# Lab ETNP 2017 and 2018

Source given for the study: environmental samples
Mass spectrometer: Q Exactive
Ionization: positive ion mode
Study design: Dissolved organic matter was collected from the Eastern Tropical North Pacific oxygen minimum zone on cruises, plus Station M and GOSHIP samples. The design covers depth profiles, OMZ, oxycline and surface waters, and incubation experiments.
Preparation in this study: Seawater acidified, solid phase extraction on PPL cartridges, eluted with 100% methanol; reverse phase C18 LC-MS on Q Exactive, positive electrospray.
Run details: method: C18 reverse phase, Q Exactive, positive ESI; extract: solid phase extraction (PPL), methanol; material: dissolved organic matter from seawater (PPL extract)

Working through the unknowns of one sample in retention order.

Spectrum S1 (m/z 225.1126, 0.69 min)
193.0860:100[C11H13O3+] 225.1116:74[precursor] 123.0804:54 207.1014:49[C12H15O3+] 165.0911:14[C10H13O2+] 164.9205:13 160.9291:13 179.1061:12[C11H15O2+] 103.0392:10[C4H7O3+] 111.0803:9[C7H11O+]
-> Likely formula C12H16O4 ([M+H]+, ion C12H17O4+). Confidence 0.85.

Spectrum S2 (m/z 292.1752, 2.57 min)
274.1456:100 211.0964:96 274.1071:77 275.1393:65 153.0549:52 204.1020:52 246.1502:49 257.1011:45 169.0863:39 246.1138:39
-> Ion formula probably C13H26NO6+. This spectrum alone may not be enough to confirm it.

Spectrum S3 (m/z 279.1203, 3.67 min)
279.1213:100[precursor] 219.0570:19 177.0887:13[C9H14NaO2+] 123.0804:9 122.0726:8[C8H10O+•] 99.0440:7[C5H7O2+] 125.0210:6[C4H6NaO3+] 233.0786:5[C11H14NaO4+] 97.0648:5[C6H9O+] 261.1221:4
-> Ion formula C13H20NaO5+; adduct and structure open. This ion alone may not settle the call. Confidence 0.96.

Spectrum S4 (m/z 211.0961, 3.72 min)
109.0648:100[C7H9O+] 153.0546:99[C8H9O3+] 151.0754:80[C9H11O2+] 123.0416:40 165.0910:36[C10H13O2+] 111.0440:30[C6H7O2+] 123.0804:22 211.0949:19[precursor] 81.0700:12[C6H9+] 169.0858:8[C9H13O3+]
-> Likely formula C11H14O4 ([M+H]+, ion C11H15O4+). This scan alone may not settle the call. Confidence 0.90.

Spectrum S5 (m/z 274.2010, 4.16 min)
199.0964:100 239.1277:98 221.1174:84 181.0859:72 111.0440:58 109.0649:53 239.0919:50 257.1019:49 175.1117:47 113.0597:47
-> Ion formula C14H28NO4+; adduct and structure open.

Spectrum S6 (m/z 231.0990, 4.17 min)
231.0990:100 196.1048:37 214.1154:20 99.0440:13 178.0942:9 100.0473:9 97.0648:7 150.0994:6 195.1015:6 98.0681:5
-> Ion formula C12H16NaO3+; adduct and structure open. This ion alone may not settle the call.

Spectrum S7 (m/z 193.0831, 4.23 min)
193.0836:100[precursor] 133.1011:11 147.1168:10 175.1117:8 119.0854:8[C9H11+] 105.0699:6[C8H9+] 135.0803:6[C9H11O+] 151.1118:5 147.0805:4 123.0804:4
-> Ion formula probably C9H14NaO3+. Confidence 0.82.

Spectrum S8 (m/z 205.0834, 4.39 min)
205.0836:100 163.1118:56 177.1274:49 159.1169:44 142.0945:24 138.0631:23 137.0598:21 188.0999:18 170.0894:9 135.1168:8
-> Ion formula C10H14NaO3+; adduct and structure open. This ion alone may not settle the call. Much of the strong signal is not assigned to this ion.
